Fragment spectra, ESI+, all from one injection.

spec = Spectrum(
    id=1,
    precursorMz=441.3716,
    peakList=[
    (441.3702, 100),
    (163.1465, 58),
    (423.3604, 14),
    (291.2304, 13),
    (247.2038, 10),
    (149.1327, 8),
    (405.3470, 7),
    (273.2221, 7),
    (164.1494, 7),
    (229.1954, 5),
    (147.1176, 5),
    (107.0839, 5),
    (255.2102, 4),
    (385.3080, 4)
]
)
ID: Best ion formula, uncertain: C30H49O2+. (p = 0.84). It comes off at 9.9 min.
Assigned peaks: 441.3702 = C30H49O2+ precursor | 423.3604 = C30H47O+ | 405.3470 = C30H45+ | 385.3080 = C26H41O2+ | 291.2304 = C19H31O2+ | 273.2221 = C19H29O+ | 255.2102 = C19H27+ | 247.2038 = C17H27O+ | 229.1954 = C17H25+ | 163.1465 = C12H19+ | 147.1176 = C11H15+ | 107.0839 = C8H11+

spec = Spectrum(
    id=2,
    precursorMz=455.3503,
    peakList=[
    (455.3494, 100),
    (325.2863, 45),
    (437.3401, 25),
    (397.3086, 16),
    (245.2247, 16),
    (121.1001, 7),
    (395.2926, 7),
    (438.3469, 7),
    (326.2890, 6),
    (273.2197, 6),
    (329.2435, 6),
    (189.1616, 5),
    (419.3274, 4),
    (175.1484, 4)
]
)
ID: Composition C30H47O3+; not identified further. A better scan would help confirm this. (p = 0.94). It comes off at 9.7 min.
Assigned peaks: 455.3494 = C30H47O3+ precursor | 437.3401 = C30H45O2+ | 419.3274 = C30H43O+ | 397.3086 = C27H41O2+ | 395.2926 = C27H39O2+ | 329.2435 = C22H33O2+ | 325.2863 = C24H37+ | 273.2197 = C19H29O+ | 245.2247 = C18H29+ | 189.1616 = C14H21+ | 175.1484 = C13H19+

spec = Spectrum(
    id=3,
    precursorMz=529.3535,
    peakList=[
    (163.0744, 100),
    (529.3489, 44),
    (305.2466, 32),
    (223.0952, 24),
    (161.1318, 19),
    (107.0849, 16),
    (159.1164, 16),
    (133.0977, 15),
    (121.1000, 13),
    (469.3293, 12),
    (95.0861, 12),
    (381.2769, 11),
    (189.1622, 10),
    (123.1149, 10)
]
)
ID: Best ion formula, uncertain: C32H49O6+. (p = 0.59). It comes off at 9.8 min.
Assigned peaks: 529.3489 = C32H49O6+ precursor | 469.3293 = C30H45O4+ | 381.2769 = C26H37O2+ | 305.2466 = C20H33O2+ | 223.0952 = C12H15O4+ | 189.1622 = C14H21+ | 163.0744 = C10H11O2+ | 159.1164 = C12H15+ | 123.1149 = C9H15+ | 107.0849 = C8H11+ | 95.0861 = C7H11+

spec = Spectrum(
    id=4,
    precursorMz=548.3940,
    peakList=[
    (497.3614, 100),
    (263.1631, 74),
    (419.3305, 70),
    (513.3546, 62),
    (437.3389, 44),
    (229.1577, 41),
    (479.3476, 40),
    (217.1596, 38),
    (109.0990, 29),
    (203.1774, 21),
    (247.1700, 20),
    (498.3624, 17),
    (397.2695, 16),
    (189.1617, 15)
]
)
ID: Likely formula C32H50O6 ([M+NH4]+, ion C32H54NO6+). (p = 0.92). It comes off at 9.9 min.
Assigned peaks: 513.3546 = C32H49O5+ | 437.3389 = C30H45O2+ | 419.3305 = C30H43O+ | 263.1631 = C16H23O3+ | 247.1700 = C16H23O2+ | 229.1577 = C16H21O+ | 217.1596 = C15H21O+ | 203.1774 = C15H23+ | 189.1617 = C14H21+

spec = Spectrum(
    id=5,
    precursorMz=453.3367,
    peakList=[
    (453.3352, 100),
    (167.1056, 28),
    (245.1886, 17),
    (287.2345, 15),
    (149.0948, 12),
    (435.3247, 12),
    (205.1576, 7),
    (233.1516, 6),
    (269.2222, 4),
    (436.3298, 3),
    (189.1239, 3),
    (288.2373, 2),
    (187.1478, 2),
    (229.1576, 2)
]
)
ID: Likely formula C30H44O3 ([M+H]+, ion C30H45O3+). (p = 0.85). It comes off at 9.8 min.
Assigned peaks: 453.3352 = C30H45O3+ precursor | 435.3247 = C30H43O2+ | 287.2345 = C20H31O+ | 245.1886 = C17H25O+ | 233.1516 = C15H21O2+ | 229.1576 = C16H21O+ | 205.1576 = C14H21O+ | 187.1478 = C14H19+ | 167.1056 = C10H15O2+ | 149.0948 = C10H13O+

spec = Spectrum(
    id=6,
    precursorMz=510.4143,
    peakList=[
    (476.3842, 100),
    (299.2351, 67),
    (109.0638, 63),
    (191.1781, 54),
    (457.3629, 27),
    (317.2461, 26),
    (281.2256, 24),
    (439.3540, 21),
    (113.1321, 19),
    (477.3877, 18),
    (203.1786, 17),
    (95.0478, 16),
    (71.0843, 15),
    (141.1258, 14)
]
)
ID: Likely formula C30H52O5 ([M+NH4]+, ion C30H56NO5+). (p = 0.81). It comes off at 9.8 min.
Assigned peaks: 457.3629 = C30H49O3+ | 439.3540 = C30H47O2+ | 203.1786 = C15H23+ | 191.1781 = C14H23+ | 141.1258 = C9H17O+ | 113.1321 = C8H17+ | 109.0638 = C7H9O+ | 95.0478 = C6H7O+ | 71.0843 = C5H11+

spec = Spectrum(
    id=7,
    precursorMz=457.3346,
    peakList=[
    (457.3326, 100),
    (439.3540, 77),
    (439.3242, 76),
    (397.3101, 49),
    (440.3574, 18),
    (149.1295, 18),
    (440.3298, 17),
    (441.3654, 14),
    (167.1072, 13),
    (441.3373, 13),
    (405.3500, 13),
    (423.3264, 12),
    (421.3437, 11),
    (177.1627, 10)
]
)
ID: Best ion formula, uncertain: C29H45O4+. This ion alone may not settle the call. It comes off at 10.3 min.

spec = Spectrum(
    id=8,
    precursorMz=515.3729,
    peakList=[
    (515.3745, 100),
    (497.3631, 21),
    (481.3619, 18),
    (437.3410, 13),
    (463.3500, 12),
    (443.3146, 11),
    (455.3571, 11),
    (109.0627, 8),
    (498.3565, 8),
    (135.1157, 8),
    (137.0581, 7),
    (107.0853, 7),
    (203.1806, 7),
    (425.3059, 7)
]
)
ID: Best ion formula, uncertain: C32H51O5+. (p = 0.88). It comes off at 10.3 min.
Assigned peaks: 515.3745 = C32H51O5+ precursor | 497.3631 = C32H49O4+ | 443.3146 = C28H43O4+ | 437.3410 = C30H45O2+ | 425.3059 = C28H41O3+ | 203.1806 = C15H23+ | 137.0581 = C8H9O2+ | 135.1157 = C10H15+ | 109.0627 = C7H9O+ | 107.0853 = C8H11+

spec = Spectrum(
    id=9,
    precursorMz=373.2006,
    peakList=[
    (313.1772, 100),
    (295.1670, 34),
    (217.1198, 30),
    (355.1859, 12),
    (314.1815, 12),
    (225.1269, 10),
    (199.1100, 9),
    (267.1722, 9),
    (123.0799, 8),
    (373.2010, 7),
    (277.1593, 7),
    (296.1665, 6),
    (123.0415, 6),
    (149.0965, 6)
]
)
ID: Likely formula C22H28O5 ([M+H]+, ion C22H29O5+). (p = 0.82). It comes off at 10.4 min.
Assigned peaks: 373.2010 = C22H29O5+ precursor | 355.1859 = C22H27O4+ | 313.1772 = C20H25O3+ | 295.1670 = C20H23O2+ | 277.1593 = C20H21O+ | 267.1722 = C19H23O+ | 225.1269 = C16H17O+ | 217.1198 = C14H17O2+ | 199.1100 = C14H15O+ | 149.0965 = C10H13O+ | 123.0799 = C8H11O+

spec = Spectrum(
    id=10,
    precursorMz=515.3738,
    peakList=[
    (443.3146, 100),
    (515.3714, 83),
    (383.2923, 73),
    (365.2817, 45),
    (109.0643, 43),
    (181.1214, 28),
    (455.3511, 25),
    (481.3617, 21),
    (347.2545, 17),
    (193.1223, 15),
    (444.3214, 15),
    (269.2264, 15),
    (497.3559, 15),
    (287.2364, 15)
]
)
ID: Best ion formula, uncertain: C32H51O5+. (p = 0.84). It comes off at 10.4 min.
Assigned peaks: 515.3714 = C32H51O5+ precursor | 497.3559 = C32H49O4+ | 455.3511 = C30H47O3+ | 443.3146 = C28H43O4+ | 383.2923 = C26H39O2+ | 365.2817 = C26H37O+ | 347.2545 = C22H35O3+ | 287.2364 = C20H31O+ | 269.2264 = C20H29+ | 193.1223 = C12H17O2+ | 181.1214 = C11H17O2+ | 109.0643 = C7H9O+

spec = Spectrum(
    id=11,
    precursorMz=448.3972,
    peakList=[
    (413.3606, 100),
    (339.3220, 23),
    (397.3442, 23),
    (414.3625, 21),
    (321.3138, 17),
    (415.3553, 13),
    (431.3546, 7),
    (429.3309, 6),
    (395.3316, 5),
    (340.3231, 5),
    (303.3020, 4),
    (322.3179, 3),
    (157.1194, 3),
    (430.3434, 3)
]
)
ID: Likely the lipid MG 22:0;O (C25H50O5, [M+NH4]+). (p = 0.74). It comes off at 10.5 min.
Assigned peaks: 413.3606 = C25H49O4+ | 339.3220 = C22H43O2+ | 321.3138 = C22H41O+

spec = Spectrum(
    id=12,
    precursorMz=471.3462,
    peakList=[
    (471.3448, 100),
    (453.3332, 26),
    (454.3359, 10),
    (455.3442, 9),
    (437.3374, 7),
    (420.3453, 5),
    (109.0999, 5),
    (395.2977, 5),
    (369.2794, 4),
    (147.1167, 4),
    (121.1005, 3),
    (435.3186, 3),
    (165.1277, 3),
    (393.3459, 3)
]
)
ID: Likely formula C30H46O4 ([M+H]+, ion C30H47O4+). (p = 0.76). It comes off at 9.8 min.
Assigned peaks: 471.3448 = C30H47O4+ precursor | 453.3332 = C30H45O3+ | 395.2977 = C27H39O2+ | 369.2794 = C25H37O2+ | 165.1277 = C11H17O+ | 147.1167 = C11H15+ | 109.0999 = C8H13+

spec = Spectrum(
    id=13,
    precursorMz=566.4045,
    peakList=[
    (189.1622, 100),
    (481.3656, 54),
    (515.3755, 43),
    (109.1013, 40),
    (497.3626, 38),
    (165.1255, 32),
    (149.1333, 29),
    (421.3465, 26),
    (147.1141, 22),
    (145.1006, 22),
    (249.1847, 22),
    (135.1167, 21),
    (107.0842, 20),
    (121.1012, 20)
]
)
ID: Best ion formula, uncertain: C32H56NO7+. (p = 0.89). It comes off at 10.3 min.
Assigned peaks: 249.1847 = C16H25O2+ | 189.1622 = C14H21+ | 165.1255 = C11H17O+ | 145.1006 = C11H13+ | 135.1167 = C10H15+ | 109.1013 = C8H13+ | 107.0842 = C8H11+

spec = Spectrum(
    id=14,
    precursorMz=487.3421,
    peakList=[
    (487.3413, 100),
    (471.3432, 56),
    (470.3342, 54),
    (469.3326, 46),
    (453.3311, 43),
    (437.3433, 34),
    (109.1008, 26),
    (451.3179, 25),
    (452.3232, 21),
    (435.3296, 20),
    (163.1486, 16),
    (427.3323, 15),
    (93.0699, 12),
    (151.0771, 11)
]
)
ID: Composition C30H47O5+; not identified further. (p = 0.91). It comes off at 9.7 min.
Assigned peaks: 487.3413 = C30H47O5+ precursor | 469.3326 = C30H45O4+ | 451.3179 = C30H43O3+ | 163.1486 = C12H19+ | 109.1008 = C8H13+ | 93.0699 = C7H9+

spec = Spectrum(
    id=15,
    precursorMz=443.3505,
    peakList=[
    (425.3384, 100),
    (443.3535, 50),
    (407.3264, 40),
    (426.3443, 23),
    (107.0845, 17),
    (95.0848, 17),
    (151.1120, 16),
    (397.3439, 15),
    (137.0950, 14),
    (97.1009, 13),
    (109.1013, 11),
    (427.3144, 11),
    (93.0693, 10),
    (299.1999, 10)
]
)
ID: Likely formula C29H46O3 ([M+H]+, ion C29H47O3+). (p = 0.82). It comes off at 10.3 min.
Assigned peaks: 443.3535 = C29H47O3+ precursor | 425.3384 = C29H45O2+ | 407.3264 = C29H43O+ | 397.3439 = C28H45O+ | 299.1999 = C20H27O2+ | 151.1120 = C10H15O+ | 137.0950 = C9H13O+ | 109.1013 = C8H13+ | 107.0845 = C8H11+ | 97.1009 = C7H13+ | 95.0848 = C7H11+ | 93.0693 = C7H9+

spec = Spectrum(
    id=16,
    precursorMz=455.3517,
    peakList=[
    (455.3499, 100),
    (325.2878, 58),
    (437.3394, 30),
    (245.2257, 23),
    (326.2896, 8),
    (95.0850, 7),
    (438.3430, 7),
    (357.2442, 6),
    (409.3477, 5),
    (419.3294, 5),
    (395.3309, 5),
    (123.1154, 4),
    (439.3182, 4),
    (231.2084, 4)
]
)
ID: Likely formula C30H46O3 ([M+H]+, ion C30H47O3+). (p = 0.77). It comes off at 10.0 min.
Assigned peaks: 455.3499 = C30H47O3+ precursor | 439.3182 = C29H43O3+ | 437.3394 = C30H45O2+ | 419.3294 = C30H43O+ | 409.3477 = C29H45O+ | 395.3309 = C28H43O+ | 357.2442 = C23H33O3+ | 325.2878 = C24H37+ | 245.2257 = C18H29+ | 231.2084 = C17H27+ | 123.1154 = C9H15+ | 95.0850 = C7H11+

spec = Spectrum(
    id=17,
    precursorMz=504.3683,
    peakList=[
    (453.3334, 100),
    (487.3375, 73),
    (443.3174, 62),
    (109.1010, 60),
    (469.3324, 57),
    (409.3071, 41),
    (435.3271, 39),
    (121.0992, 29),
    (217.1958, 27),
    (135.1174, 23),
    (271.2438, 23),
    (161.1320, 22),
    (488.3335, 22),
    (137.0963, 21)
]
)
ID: Composition C30H50NO5+; not identified further. (p = 0.98). It comes off at 10.1 min.
Assigned peaks: 488.3335 = C29H46NO5+ | 487.3375 = C30H47O5+ | 469.3324 = C30H45O4+ | 443.3174 = C28H43O4+ | 409.3071 = C28H41O2+ | 271.2438 = C20H31+ | 217.1958 = C16H25+ | 137.0963 = C9H13O+ | 135.1174 = C10H15+ | 109.1010 = C8H13+

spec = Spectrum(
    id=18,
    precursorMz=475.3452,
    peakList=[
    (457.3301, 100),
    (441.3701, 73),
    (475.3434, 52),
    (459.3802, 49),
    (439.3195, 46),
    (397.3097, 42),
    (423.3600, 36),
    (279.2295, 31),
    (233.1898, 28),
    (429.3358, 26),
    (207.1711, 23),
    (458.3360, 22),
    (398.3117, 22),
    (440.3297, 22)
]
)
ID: Best ion formula, uncertain: C29H47O5+. (p = 0.53). It comes off at 10.6 min.
Assigned peaks: 475.3434 = C29H47O5+ precursor | 457.3301 = C29H45O4+ | 439.3195 = C29H43O3+ | 429.3358 = C28H45O3+ | 397.3097 = C27H41O2+ | 279.2295 = C18H31O2+ | 233.1898 = C16H25O+

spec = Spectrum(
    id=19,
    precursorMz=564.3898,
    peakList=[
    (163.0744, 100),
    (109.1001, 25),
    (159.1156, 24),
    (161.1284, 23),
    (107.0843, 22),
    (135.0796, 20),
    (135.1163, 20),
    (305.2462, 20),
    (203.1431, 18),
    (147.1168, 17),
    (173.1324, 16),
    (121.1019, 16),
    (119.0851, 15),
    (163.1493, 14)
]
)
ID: Likely formula C32H50O7 ([M+NH4]+, ion C32H54NO7+). (p = 0.82). It comes off at 9.9 min.
Assigned peaks: 305.2462 = C20H33O2+ | 203.1431 = C14H19O+ | 173.1324 = C13H17+ | 163.1493 = C12H19+ | 163.0744 = C10H11O2+ | 159.1156 = C12H15+ | 147.1168 = C11H15+ | 135.1163 = C10H15+ | 135.0796 = C9H11O+ | 119.0851 = C9H11+ | 109.1001 = C8H13+ | 107.0843 = C8H11+

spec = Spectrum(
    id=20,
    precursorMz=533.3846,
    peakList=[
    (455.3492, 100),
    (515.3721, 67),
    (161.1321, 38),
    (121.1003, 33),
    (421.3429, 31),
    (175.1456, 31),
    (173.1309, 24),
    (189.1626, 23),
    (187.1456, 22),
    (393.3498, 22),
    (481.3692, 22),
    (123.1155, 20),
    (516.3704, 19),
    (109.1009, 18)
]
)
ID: Best ion formula, uncertain: C32H53O6+. (p = 0.72). It comes off at 9.6 min.
Assigned peaks: 515.3721 = C32H51O5+ | 455.3492 = C30H47O3+ | 421.3429 = C30H45O+ | 393.3498 = C29H45+ | 189.1626 = C14H21+ | 187.1456 = C14H19+ | 173.1309 = C13H17+ | 123.1155 = C9H15+ | 109.1009 = C8H13+

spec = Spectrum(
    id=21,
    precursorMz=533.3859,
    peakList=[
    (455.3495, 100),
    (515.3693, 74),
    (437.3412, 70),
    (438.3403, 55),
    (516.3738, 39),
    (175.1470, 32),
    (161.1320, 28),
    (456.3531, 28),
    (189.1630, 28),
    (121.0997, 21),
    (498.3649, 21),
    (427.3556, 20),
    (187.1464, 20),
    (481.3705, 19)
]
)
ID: Best ion formula, uncertain: C32H53O6+. (p = 0.72). It comes off at 9.8 min.
Assigned peaks: 515.3693 = C32H51O5+ | 455.3495 = C30H47O3+ | 437.3412 = C30H45O2+ | 427.3556 = C29H47O2+ | 189.1630 = C14H21+ | 187.1464 = C14H19+ | 175.1470 = C13H19+

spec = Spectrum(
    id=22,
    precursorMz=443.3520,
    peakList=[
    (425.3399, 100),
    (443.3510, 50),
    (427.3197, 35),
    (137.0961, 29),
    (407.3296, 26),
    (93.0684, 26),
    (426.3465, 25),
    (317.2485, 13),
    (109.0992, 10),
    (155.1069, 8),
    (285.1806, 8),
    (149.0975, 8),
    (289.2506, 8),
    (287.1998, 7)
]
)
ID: Likely formula C29H46O3 ([M+H]+, ion C29H47O3+). (p = 0.84). It comes off at 10.5 min.
Assigned peaks: 443.3510 = C29H47O3+ precursor | 427.3197 = C28H43O3+ | 425.3399 = C29H45O2+ | 407.3296 = C29H43O+ | 317.2485 = C21H33O2+ | 289.2506 = C20H33O+ | 287.1998 = C19H27O2+ | 155.1069 = C9H15O2+ | 149.0975 = C10H13O+ | 137.0961 = C9H13O+ | 109.0992 = C8H13+ | 93.0684 = C7H9+

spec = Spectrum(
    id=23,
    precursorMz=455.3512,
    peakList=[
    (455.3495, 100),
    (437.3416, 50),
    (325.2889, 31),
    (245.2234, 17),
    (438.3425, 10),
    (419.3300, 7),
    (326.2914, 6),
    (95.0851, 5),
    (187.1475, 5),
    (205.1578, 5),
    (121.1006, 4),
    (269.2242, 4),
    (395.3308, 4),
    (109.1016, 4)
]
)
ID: Likely formula C30H46O3 ([M+H]+, ion C30H47O3+). (p = 0.75). It comes off at 10.0 min.
Assigned peaks: 455.3495 = C30H47O3+ precursor | 437.3416 = C30H45O2+ | 419.3300 = C30H43O+ | 395.3308 = C28H43O+ | 325.2889 = C24H37+ | 269.2242 = C20H29+ | 245.2234 = C18H29+ | 205.1578 = C14H21O+ | 187.1475 = C14H19+ | 109.1016 = C8H13+ | 95.0851 = C7H11+

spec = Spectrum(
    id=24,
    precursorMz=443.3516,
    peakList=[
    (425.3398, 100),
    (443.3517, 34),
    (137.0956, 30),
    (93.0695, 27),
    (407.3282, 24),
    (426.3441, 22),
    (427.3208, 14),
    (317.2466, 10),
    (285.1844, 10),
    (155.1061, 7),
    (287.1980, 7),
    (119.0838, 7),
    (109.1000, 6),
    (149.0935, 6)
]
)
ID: Likely formula C29H46O3 ([M+H]+, ion C29H47O3+). (p = 0.85). It comes off at 10.6 min.
Assigned peaks: 443.3517 = C29H47O3+ precursor | 427.3208 = C28H43O3+ | 425.3398 = C29H45O2+ | 407.3282 = C29H43O+ | 317.2466 = C21H33O2+ | 287.1980 = C19H27O2+ | 285.1844 = C19H25O2+ | 155.1061 = C9H15O2+ | 137.0956 = C9H13O+ | 119.0838 = C9H11+ | 109.1000 = C8H13+ | 93.0695 = C7H9+

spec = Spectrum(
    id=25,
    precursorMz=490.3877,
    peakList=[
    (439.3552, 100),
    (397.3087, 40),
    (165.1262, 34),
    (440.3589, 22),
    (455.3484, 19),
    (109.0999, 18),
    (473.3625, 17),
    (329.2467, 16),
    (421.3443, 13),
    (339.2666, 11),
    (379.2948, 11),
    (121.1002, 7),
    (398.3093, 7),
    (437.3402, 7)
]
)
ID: Likely formula C30H48O4 ([M+NH4]+, ion C30H52NO4+). (p = 0.91). It comes off at 9.7 min.
Assigned peaks: 473.3625 = C30H49O4+ | 455.3484 = C30H47O3+ | 437.3402 = C30H45O2+ | 397.3087 = C27H41O2+ | 379.2948 = C27H39O+ | 329.2467 = C22H33O2+ | 165.1262 = C11H17O+ | 109.0999 = C8H13+

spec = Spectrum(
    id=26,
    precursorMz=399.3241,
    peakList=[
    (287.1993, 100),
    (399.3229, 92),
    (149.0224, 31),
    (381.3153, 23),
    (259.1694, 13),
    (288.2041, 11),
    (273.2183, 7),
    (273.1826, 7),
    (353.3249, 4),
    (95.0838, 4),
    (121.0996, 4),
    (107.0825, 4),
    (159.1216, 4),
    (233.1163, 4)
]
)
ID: Best ion formula, uncertain: C27H43O2+. (p = 0.57). It comes off at 10.0 min.
Candidates, with the chance of each: 2,22,25-trideoxyecdysone, CC(C)CCCC(C)C1CCC2(O)C3=CC(=O)C4CC(O)CCC4(C)C3CCC12C as [M+H-H2O]+ (0.18) | CC(C)CCCC(C)C1C(=O)CC2C3CC=C4CC(=O)CCC4(C)C3CCC21C as [M+H]+ (0.06) | something else (0.76)
Assigned peaks: 399.3229 = C27H43O2+ precursor | 381.3153 = C27H41O+ | 287.1993 = C19H27O2+ | 273.2183 = C19H29O+ | 273.1826 = C18H25O2+ | 259.1694 = C17H23O2+ | 95.0838 = C7H11+

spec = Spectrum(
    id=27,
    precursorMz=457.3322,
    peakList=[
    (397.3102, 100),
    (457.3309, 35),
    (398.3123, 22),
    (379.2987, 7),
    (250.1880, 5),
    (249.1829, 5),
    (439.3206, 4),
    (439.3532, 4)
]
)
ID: Best ion formula, uncertain: C29H45O4+. May be an in-source fragment. (p = 0.89). It comes off at 10.7 min.
Assigned peaks: 457.3309 = C29H45O4+ precursor | 439.3206 = C29H43O3+ | 397.3102 = C27H41O2+ | 379.2987 = C27H39O+ | 249.1829 = C16H25O2+

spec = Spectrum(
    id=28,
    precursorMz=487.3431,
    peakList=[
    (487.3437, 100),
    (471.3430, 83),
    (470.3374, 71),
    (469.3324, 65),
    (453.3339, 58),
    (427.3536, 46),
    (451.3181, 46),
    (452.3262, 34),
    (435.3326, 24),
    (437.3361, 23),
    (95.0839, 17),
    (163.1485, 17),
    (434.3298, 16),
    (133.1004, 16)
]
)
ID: Best ion formula, uncertain: C30H47O5+. (p = 0.87). It comes off at 9.8 min.
Candidates for C30H46O5 [M+H]+, with the chance of each: Quillaic acid, CC1(C)CCC2(C(=O)O)C(O)CC3(C)C(=CCC4C5(C)CCC(O)C(C)(C=O)C5CCC43C)C2C1 (0.06) | actinidic acid, C=C1CCC2(C(=O)O)CCC3(C)C(=CCC4C5(C)CC(O)C(O)C(C)(CO)C5CCC43C)C2C1C (0.04) | something else (0.90)
Assigned peaks: 487.3437 = C30H47O5+ precursor | 469.3324 = C30H45O4+ | 451.3181 = C30H43O3+ | 163.1485 = C12H19+ | 95.0839 = C7H11+

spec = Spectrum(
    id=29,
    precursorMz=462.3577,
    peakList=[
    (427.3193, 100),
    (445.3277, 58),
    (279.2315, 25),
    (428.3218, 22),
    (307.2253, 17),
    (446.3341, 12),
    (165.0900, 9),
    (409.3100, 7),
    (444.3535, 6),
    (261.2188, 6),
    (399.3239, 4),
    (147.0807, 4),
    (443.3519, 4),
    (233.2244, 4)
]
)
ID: Best ion formula, uncertain: C28H48NO4+. (p = 0.86). It comes off at 10.1 min.
Assigned peaks: 445.3277 = C28H45O4+ | 427.3193 = C28H43O3+ | 409.3100 = C28H41O2+ | 399.3239 = C27H43O2+ | 307.2253 = C19H31O3+ | 279.2315 = C18H31O2+ | 261.2188 = C18H29O+ | 165.0900 = C10H13O2+ | 147.0807 = C10H11O+

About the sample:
Organism or sample type: Euphorbia milii
Acquired on: Maxis II q-TOF
Preparation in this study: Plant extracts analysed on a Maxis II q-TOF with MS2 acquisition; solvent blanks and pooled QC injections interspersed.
Data set: Various plant parts
Keywords: Euphorbia, LC-MS
